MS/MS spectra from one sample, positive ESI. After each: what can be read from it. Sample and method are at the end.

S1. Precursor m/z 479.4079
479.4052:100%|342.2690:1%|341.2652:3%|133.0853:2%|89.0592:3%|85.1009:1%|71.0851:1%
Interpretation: Best ion formula, uncertain: C28H56NaO4+. Retention time: 12.4 min.
Peaks:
- 479.4052: C28H56NaO4+ precursor
- 341.2652: C18H38NaO4+
- 85.1009: C6H13+
- 71.0851: C5H11+

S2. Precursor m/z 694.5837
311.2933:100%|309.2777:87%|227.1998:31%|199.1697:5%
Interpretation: Ranked ion formulas (unconfirmed): C38H80NO9+ 0.72. Assuming C38H80NO9+: assigned ions: 311.2933 C20H39O2+, 309.2777 C20H37O2+, 227.1998 C14H27O2+. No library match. Retention time: 12.8 min.

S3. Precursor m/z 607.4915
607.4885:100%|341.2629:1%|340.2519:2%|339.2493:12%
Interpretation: Best ion formula, uncertain: C37H67O6+. This ion alone may not settle the call. Retention time: 13.5 min.

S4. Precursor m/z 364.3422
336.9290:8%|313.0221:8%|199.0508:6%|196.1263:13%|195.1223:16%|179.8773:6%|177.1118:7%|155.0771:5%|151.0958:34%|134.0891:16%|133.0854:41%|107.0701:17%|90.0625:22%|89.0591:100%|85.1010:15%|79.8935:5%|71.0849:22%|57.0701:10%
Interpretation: Likely formula C20H42O4 ([M+NH4]+, ion C20H46NO4+). Retention time: 14.2 min.
Structure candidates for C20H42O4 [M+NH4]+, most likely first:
- 52% 2-[2-(2-tetradecoxyethoxy)ethoxy]ethanol, CCCCCCCCCCCCCCOCCOCCOCCO
- 48% other
Peaks:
- 151.0958: C6H15O4+
- 107.0701: C4H11O3+
- 85.1010: C6H13+
- 71.0849: C5H11+
- 57.0701: C4H9+

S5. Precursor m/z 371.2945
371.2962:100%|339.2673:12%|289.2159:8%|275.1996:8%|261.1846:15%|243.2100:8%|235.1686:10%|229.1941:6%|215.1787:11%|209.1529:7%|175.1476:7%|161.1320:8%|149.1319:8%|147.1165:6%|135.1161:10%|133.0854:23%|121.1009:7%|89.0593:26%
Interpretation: Losses from the precursor: CH4O to 339.2673. Fragments with one fitting formula: 161.1320 C12H17+, 149.1319 C11H17+, 147.1165 C11H15+, 135.1161 C10H15+, 133.0854 C6H13O3+, 121.1009 C9H13+, 89.0593 C4H9O2+. Formula: undetermined. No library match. Retention time: 14.3 min.

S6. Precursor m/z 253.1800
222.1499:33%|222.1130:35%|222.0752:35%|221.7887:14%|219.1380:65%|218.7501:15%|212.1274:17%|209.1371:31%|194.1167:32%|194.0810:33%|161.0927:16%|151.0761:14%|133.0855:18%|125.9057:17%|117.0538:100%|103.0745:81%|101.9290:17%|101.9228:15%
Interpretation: Best ion formula, uncertain: C15H25O3+. Some main peaks are unassigned, so the spectrum may be mixed. Retention time: 14.8 min.

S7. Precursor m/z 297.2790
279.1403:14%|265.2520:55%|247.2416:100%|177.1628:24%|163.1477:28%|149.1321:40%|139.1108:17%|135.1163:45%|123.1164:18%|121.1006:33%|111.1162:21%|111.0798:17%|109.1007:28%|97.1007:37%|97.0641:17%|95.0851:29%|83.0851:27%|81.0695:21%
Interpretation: Likely formula C19H36O2 ([M+H]+, ion C19H37O2+). Retention time: 15.2 min.
Peaks:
- 265.2520: C18H33O+ (CH4O lost)
- 247.2416: C18H31+ (CH6O2 lost)
- 163.1477: C12H19+
- 149.1321: C11H17+
- 139.1108: C9H15O+
- 135.1163: C10H15+
- 123.1164: C9H15+
- 121.1006: C9H13+
- 111.1162: C8H15+
- 111.0798: C7H11O+
- 109.1007: C8H13+
- 97.1007: C7H13+
- 97.0641: C6H9O+
- 95.0851: C7H11+
- 83.0851: C6H11+
- 81.0695: C6H9+

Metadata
Source given for the study: environmental samples
Instrument: LTQ Orbitrap Elite
Preparation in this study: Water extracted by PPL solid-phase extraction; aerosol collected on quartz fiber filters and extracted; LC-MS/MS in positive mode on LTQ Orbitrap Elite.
Latitude and longitude as deposited: 32.55 N, 117.08 W
Method: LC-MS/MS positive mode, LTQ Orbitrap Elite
Extract: PPL solid-phase extraction
Site: Tijuana River
Setting: river water (Tijuana River)
Material: seawater or river water
Project: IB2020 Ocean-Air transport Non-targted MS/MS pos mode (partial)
